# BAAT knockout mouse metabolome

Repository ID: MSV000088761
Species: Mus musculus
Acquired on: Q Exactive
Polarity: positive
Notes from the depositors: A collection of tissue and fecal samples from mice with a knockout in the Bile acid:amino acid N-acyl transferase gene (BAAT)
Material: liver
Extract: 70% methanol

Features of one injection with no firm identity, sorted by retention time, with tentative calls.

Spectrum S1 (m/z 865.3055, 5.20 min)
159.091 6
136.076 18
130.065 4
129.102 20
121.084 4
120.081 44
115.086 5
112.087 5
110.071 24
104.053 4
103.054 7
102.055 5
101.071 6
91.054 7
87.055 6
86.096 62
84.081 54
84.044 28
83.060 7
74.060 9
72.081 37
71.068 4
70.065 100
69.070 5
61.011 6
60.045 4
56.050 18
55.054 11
Small ions: 159.091 C10H11N2+, 136.076 C8H10NO+, 110.071 C5H8N3+, 103.054 C8H7+, 102.055 C4H8NO2+, 101.071 C4H9N2O+, 91.054 C7H7+, 87.055 C3H7N2O+, 86.096 C5H12N+, 84.081 C5H10N+, 84.044 C4H6NO+, 83.060 C4H7N2+, 74.060 C3H8NO+, 72.081 C4H10N+, 70.065 C4H8N+, 69.070 C5H9+, 56.050 C3H6N+, 55.054 C4H7+. Commonly read as 136.076 (tyrosine immonium), 110.071 (histidine immonium), 86.096 (leucine or isoleucine immonium), though other structures fit.

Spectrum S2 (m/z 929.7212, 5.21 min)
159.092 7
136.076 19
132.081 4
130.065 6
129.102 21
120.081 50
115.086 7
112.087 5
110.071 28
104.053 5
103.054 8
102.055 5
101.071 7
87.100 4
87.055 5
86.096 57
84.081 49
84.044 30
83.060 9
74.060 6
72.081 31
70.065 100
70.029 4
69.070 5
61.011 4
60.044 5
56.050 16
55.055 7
Small ions: 159.092 C10H11N2+, 136.076 C8H10NO+, 130.065 C9H8N+, 115.086 C5H11N2O+, 110.071 C5H8N3+, 103.054 C8H7+, 102.055 C4H8NO2+, 101.071 C4H9N2O+, 86.096 C5H12N+, 84.081 C5H10N+, 84.044 C4H6NO+, 83.060 C4H7N2+, 74.060 C3H8NO+, 72.081 C4H10N+, 70.065 C4H8N+, 69.070 C5H9+, 56.050 C3H6N+, 55.055 C4H7+. Commonly read as 136.076 (tyrosine immonium), 110.071 (histidine immonium), 86.096 (leucine or isoleucine immonium), though other structures fit.

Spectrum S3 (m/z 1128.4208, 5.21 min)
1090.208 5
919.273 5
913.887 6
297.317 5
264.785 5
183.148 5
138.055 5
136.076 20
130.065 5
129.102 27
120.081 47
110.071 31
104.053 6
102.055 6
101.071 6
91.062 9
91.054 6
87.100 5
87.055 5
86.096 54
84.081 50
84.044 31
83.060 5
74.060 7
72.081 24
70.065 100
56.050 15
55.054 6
Small ions: 138.055 C7H8NO2+, 136.076 C8H10NO+, 110.071 C5H8N3+, 102.055 C4H8NO2+, 101.071 C4H9N2O+, 91.054 C7H7+, 87.055 C3H7N2O+, 86.096 C5H12N+, 84.081 C5H10N+, 84.044 C4H6NO+, 74.060 C3H8NO+, 72.081 C4H10N+, 70.065 C4H8N+, 56.050 C3H6N+, 55.054 C4H7+. Commonly read as 136.076 (tyrosine immonium), 110.071 (histidine immonium), 86.096 (leucine or isoleucine immonium), though other structures fit.

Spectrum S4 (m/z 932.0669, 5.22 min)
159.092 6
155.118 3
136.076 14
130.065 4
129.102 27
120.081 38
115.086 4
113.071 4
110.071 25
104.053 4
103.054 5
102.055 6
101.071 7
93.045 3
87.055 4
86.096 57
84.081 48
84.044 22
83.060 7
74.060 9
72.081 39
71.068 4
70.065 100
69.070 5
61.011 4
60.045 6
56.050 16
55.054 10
Small ions: 159.092 C10H11N2+, 136.076 C8H10NO+, 110.071 C5H8N3+, 102.055 C4H8NO2+, 101.071 C4H9N2O+, 86.096 C5H12N+, 84.081 C5H10N+, 84.044 C4H6NO+, 83.060 C4H7N2+, 74.060 C3H8NO+, 72.081 C4H10N+, 70.065 C4H8N+, 60.045 C2H6NO+, 56.050 C3H6N+, 55.054 C4H7+. Commonly read as 110.071 (histidine immonium), 86.096 (leucine or isoleucine immonium), 84.081 (lysine or pipecolate immonium), though other structures fit.

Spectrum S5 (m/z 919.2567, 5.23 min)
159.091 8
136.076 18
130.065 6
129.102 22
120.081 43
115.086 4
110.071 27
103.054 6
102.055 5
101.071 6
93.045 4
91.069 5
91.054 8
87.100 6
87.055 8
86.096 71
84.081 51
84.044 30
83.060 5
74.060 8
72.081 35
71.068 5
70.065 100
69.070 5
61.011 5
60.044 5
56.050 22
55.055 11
Small ions: 159.091 C10H11N2+, 136.076 C8H10NO+, 130.065 C9H8N+, 110.071 C5H8N3+, 103.054 C8H7+, 101.071 C4H9N2O+, 91.054 C7H7+, 87.055 C3H7N2O+, 86.096 C5H12N+, 84.081 C5H10N+, 84.044 C4H6NO+, 83.060 C4H7N2+, 74.060 C3H8NO+, 72.081 C4H10N+, 70.065 C4H8N+, 69.070 C5H9+, 60.044 C2H6NO+, 56.050 C3H6N+, 55.055 C4H7+. Commonly read as 136.076 (tyrosine immonium), 110.071 (histidine immonium), 86.096 (leucine or isoleucine immonium), though other structures fit.

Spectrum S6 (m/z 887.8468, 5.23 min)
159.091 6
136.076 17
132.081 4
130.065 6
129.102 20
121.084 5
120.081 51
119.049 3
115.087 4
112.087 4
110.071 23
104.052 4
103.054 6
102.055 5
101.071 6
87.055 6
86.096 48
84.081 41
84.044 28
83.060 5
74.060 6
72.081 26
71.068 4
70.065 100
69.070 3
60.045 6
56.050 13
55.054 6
Small ions: 159.091 C10H11N2+, 136.076 C8H10NO+, 130.065 C9H8N+, 110.071 C5H8N3+, 103.054 C8H7+, 102.055 C4H8NO2+, 101.071 C4H9N2O+, 87.055 C3H7N2O+, 86.096 C5H12N+, 84.081 C5H10N+, 84.044 C4H6NO+, 83.060 C4H7N2+, 74.060 C3H8NO+, 72.081 C4H10N+, 70.065 C4H8N+, 60.045 C2H6NO+, 56.050 C3H6N+, 55.054 C4H7+. Commonly read as 136.076 (tyrosine immonium), 110.071 (histidine immonium), 86.096 (leucine or isoleucine immonium), though other structures fit.

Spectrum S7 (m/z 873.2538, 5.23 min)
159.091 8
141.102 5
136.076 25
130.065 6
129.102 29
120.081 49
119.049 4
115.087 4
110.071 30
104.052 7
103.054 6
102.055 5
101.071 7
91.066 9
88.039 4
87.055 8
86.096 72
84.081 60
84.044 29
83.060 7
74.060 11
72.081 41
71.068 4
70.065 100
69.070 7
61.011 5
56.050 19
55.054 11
Small ions: 159.091 C10H11N2+, 136.076 C8H10NO+, 130.065 C9H8N+, 110.071 C5H8N3+, 103.054 C8H7+, 102.055 C4H8NO2+, 101.071 C4H9N2O+, 87.055 C3H7N2O+, 86.096 C5H12N+, 84.081 C5H10N+, 84.044 C4H6NO+, 83.060 C4H7N2+, 74.060 C3H8NO+, 72.081 C4H10N+, 70.065 C4H8N+, 69.070 C5H9+, 56.050 C3H6N+, 55.054 C4H7+. Commonly read as 136.076 (tyrosine immonium), 110.071 (histidine immonium), 86.096 (leucine or isoleucine immonium), though other structures fit.

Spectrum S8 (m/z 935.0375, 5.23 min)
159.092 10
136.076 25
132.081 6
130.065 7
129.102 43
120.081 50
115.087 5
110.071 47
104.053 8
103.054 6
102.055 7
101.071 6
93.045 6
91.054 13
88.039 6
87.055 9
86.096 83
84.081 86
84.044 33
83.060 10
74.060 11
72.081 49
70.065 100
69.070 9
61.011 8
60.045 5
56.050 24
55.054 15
Small ions: 159.092 C10H11N2+, 136.076 C8H10NO+, 132.081 C9H10N+, 130.065 C9H8N+, 115.087 C5H11N2O+, 110.071 C5H8N3+, 103.054 C8H7+, 102.055 C4H8NO2+, 101.071 C4H9N2O+, 93.045 C5H5N2+, 91.054 C7H7+, 88.039 C3H6NO2+, 87.055 C3H7N2O+, 86.096 C5H12N+, 84.081 C5H10N+, 84.044 C4H6NO+, 83.060 C4H7N2+, 74.060 C3H8NO+, 72.081 C4H10N+, 70.065 C4H8N+, 69.070 C5H9+, 56.050 C3H6N+, 55.054 C4H7+. Commonly read as 136.076 (tyrosine immonium), 110.071 (histidine immonium), 86.096 (leucine or isoleucine immonium), though other structures fit.

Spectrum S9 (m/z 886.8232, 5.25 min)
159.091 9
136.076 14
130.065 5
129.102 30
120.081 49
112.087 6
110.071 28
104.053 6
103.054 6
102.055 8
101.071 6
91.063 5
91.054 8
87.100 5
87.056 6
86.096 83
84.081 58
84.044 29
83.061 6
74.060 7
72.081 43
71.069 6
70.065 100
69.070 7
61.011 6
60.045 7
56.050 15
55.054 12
Small ions: 159.091 C10H11N2+, 136.076 C8H10NO+, 112.087 C5H10N3+, 110.071 C5H8N3+, 103.054 C8H7+, 102.055 C4H8NO2+, 101.071 C4H9N2O+, 91.054 C7H7+, 87.056 C3H7N2O+, 86.096 C5H12N+, 84.081 C5H10N+, 84.044 C4H6NO+, 83.061 C4H7N2+, 74.060 C3H8NO+, 72.081 C4H10N+, 70.065 C4H8N+, 69.070 C5H9+, 60.045 C2H6NO+, 56.050 C3H6N+, 55.054 C4H7+. Commonly read as 110.071 (histidine immonium), 86.096 (leucine or isoleucine immonium), 84.081 (lysine or pipecolate immonium), though other structures fit.

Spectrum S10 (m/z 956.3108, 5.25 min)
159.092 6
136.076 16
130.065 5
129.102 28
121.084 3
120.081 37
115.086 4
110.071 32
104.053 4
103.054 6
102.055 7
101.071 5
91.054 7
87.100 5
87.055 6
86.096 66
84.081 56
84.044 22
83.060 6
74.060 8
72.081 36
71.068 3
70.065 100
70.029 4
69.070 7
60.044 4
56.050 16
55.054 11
Small ions: 159.092 C10H11N2+, 136.076 C8H10NO+, 130.065 C9H8N+, 110.071 C5H8N3+, 103.054 C8H7+, 102.055 C4H8NO2+, 101.071 C4H9N2O+, 91.054 C7H7+, 87.055 C3H7N2O+, 86.096 C5H12N+, 84.081 C5H10N+, 84.044 C4H6NO+, 83.060 C4H7N2+, 74.060 C3H8NO+, 72.081 C4H10N+, 70.065 C4H8N+, 69.070 C5H9+, 56.050 C3H6N+, 55.054 C4H7+. Commonly read as 136.076 (tyrosine immonium), 110.071 (histidine immonium), 86.096 (leucine or isoleucine immonium), though other structures fit.

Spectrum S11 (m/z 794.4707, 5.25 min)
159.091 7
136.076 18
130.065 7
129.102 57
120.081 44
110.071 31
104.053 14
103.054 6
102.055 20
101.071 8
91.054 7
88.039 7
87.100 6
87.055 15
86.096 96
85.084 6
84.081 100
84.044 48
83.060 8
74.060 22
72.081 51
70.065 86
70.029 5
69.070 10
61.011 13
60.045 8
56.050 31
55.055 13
Small ions: 159.091 C10H11N2+, 136.076 C8H10NO+, 130.065 C9H8N+, 110.071 C5H8N3+, 103.054 C8H7+, 102.055 C4H8NO2+, 101.071 C4H9N2O+, 91.054 C7H7+, 88.039 C3H6NO2+, 87.055 C3H7N2O+, 86.096 C5H12N+, 84.081 C5H10N+, 84.044 C4H6NO+, 83.060 C4H7N2+, 74.060 C3H8NO+, 72.081 C4H10N+, 70.065 C4H8N+, 70.029 C3H4NO+, 69.070 C5H9+, 60.045 C2H6NO+, 56.050 C3H6N+, 55.055 C4H7+. Commonly read as 136.076 (tyrosine immonium), 110.071 (histidine immonium), 86.096 (leucine or isoleucine immonium), though other structures fit.

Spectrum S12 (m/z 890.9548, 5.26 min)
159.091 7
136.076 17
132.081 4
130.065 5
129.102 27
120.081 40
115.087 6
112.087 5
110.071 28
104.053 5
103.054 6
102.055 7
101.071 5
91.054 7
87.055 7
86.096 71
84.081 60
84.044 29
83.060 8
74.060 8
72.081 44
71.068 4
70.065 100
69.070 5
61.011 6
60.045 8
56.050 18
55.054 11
Small ions: 159.091 C10H11N2+, 136.076 C8H10NO+, 130.065 C9H8N+, 115.087 C5H11N2O+, 110.071 C5H8N3+, 103.054 C8H7+, 102.055 C4H8NO2+, 91.054 C7H7+, 87.055 C3H7N2O+, 86.096 C5H12N+, 84.081 C5H10N+, 84.044 C4H6NO+, 83.060 C4H7N2+, 74.060 C3H8NO+, 72.081 C4H10N+, 70.065 C4H8N+, 69.070 C5H9+, 60.045 C2H6NO+, 56.050 C3H6N+, 55.054 C4H7+. Commonly read as 136.076 (tyrosine immonium), 110.071 (histidine immonium), 86.096 (leucine or isoleucine immonium), though other structures fit.

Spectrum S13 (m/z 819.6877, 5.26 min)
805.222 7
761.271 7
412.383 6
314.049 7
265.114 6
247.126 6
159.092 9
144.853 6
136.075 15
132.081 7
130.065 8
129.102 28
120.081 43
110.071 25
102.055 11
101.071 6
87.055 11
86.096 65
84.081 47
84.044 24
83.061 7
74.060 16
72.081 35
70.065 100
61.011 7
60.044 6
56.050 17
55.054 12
Small ions: 159.092 C10H11N2+, 136.075 C8H10NO+, 132.081 C9H10N+, 130.065 C9H8N+, 110.071 C5H8N3+, 102.055 C4H8NO2+, 101.071 C4H9N2O+, 87.055 C3H7N2O+, 86.096 C5H12N+, 84.081 C5H10N+, 84.044 C4H6NO+, 83.061 C4H7N2+, 74.060 C3H8NO+, 72.081 C4H10N+, 70.065 C4H8N+, 60.044 C2H6NO+, 56.050 C3H6N+, 55.054 C4H7+. Commonly read as 136.075 (tyrosine immonium), 110.071 (histidine immonium), 86.096 (leucine or isoleucine immonium), though other structures fit.

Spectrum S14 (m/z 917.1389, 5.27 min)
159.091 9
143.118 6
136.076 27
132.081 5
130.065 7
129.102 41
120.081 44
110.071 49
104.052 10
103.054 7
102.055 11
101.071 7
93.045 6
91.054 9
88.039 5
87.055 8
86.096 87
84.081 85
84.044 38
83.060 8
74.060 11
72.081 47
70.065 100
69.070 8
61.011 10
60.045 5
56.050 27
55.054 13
Small ions: 159.091 C10H11N2+, 143.118 C7H15N2O+, 136.076 C8H10NO+, 132.081 C9H10N+, 130.065 C9H8N+, 110.071 C5H8N3+, 103.054 C8H7+, 102.055 C4H8NO2+, 101.071 C4H9N2O+, 93.045 C5H5N2+, 91.054 C7H7+, 88.039 C3H6NO2+, 87.055 C3H7N2O+, 86.096 C5H12N+, 84.081 C5H10N+, 84.044 C4H6NO+, 83.060 C4H7N2+, 74.060 C3H8NO+, 72.081 C4H10N+, 70.065 C4H8N+, 69.070 C5H9+, 56.050 C3H6N+, 55.054 C4H7+. Commonly read as 136.076 (tyrosine immonium), 110.071 (histidine immonium), 86.096 (leucine or isoleucine immonium), though other structures fit.

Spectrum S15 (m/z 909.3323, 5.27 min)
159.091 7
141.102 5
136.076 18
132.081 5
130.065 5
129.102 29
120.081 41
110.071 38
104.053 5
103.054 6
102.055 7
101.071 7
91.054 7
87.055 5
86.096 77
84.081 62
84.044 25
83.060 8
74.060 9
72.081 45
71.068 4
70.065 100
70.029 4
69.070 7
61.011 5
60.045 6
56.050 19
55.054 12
Small ions: 159.091 C10H11N2+, 136.076 C8H10NO+, 130.065 C9H8N+, 110.071 C5H8N3+, 103.054 C8H7+, 102.055 C4H8NO2+, 101.071 C4H9N2O+, 91.054 C7H7+, 86.096 C5H12N+, 84.081 C5H10N+, 84.044 C4H6NO+, 83.060 C4H7N2+, 74.060 C3H8NO+, 72.081 C4H10N+, 70.065 C4H8N+, 69.070 C5H9+, 60.045 C2H6NO+, 56.050 C3H6N+, 55.054 C4H7+. Commonly read as 136.076 (tyrosine immonium), 110.071 (histidine immonium), 86.096 (leucine or isoleucine immonium), though other structures fit.

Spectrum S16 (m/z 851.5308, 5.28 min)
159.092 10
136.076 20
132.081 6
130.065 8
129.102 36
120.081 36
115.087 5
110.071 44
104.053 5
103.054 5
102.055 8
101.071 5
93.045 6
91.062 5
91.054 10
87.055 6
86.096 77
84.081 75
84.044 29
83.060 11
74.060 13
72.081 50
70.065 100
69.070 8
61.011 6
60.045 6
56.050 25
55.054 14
Small ions: 159.092 C10H11N2+, 136.076 C8H10NO+, 132.081 C9H10N+, 130.065 C9H8N+, 110.071 C5H8N3+, 102.055 C4H8NO2+, 93.045 C5H5N2+, 91.054 C7H7+, 87.055 C3H7N2O+, 86.096 C5H12N+, 84.081 C5H10N+, 84.044 C4H6NO+, 83.060 C4H7N2+, 74.060 C3H8NO+, 72.081 C4H10N+, 70.065 C4H8N+, 69.070 C5H9+, 60.045 C2H6NO+, 56.050 C3H6N+, 55.054 C4H7+. Commonly read as 136.076 (tyrosine immonium), 110.071 (histidine immonium), 86.096 (leucine or isoleucine immonium), though other structures fit.

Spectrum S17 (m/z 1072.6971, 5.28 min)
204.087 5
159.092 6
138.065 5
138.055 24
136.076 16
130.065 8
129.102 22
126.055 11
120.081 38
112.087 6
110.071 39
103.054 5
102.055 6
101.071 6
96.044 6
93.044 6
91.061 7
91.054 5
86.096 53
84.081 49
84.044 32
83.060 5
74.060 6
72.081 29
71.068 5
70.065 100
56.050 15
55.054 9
Small ions: 159.092 C10H11N2+, 138.055 C7H8NO2+, 136.076 C8H10NO+, 130.065 C9H8N+, 126.055 C6H8NO2+, 112.087 C5H10N3+, 110.071 C5H8N3+, 102.055 C4H8NO2+, 101.071 C4H9N2O+, 96.044 C5H6NO+, 93.044 C5H5N2+, 91.054 C7H7+, 86.096 C5H12N+, 84.081 C5H10N+, 84.044 C4H6NO+, 83.060 C4H7N2+, 74.060 C3H8NO+, 72.081 C4H10N+, 70.065 C4H8N+, 56.050 C3H6N+, 55.054 C4H7+. Commonly read as 136.076 (tyrosine immonium), 110.071 (histidine immonium), 86.096 (leucine or isoleucine immonium), though other structures fit.

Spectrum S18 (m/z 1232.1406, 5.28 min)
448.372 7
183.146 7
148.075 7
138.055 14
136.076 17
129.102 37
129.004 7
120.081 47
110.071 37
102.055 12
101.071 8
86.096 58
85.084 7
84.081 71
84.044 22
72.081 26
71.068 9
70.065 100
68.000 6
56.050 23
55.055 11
Small ions: 138.055 C7H8NO2+, 136.076 C8H10NO+, 110.071 C5H8N3+, 102.055 C4H8NO2+, 101.071 C4H9N2O+, 86.096 C5H12N+, 84.081 C5H10N+, 84.044 C4H6NO+, 72.081 C4H10N+, 70.065 C4H8N+, 56.050 C3H6N+, 55.055 C4H7+. Commonly read as 136.076 (tyrosine immonium), 110.071 (histidine immonium), 86.096 (leucine or isoleucine immonium), though other structures fit.

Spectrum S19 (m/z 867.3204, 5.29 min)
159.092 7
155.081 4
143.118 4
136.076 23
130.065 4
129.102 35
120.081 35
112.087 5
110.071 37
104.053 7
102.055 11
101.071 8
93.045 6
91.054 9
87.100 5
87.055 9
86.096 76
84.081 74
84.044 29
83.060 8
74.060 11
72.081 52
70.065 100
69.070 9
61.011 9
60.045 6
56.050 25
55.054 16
Small ions: 159.092 C10H11N2+, 136.076 C8H10NO+, 112.087 C5H10N3+, 110.071 C5H8N3+, 102.055 C4H8NO2+, 101.071 C4H9N2O+, 93.045 C5H5N2+, 91.054 C7H7+, 87.055 C3H7N2O+, 86.096 C5H12N+, 84.081 C5H10N+, 84.044 C4H6NO+, 83.060 C4H7N2+, 74.060 C3H8NO+, 72.081 C4H10N+, 70.065 C4H8N+, 69.070 C5H9+, 60.045 C2H6NO+, 56.050 C3H6N+, 55.054 C4H7+. Commonly read as 136.076 (tyrosine immonium), 110.071 (histidine immonium), 86.096 (leucine or isoleucine immonium), though other structures fit.
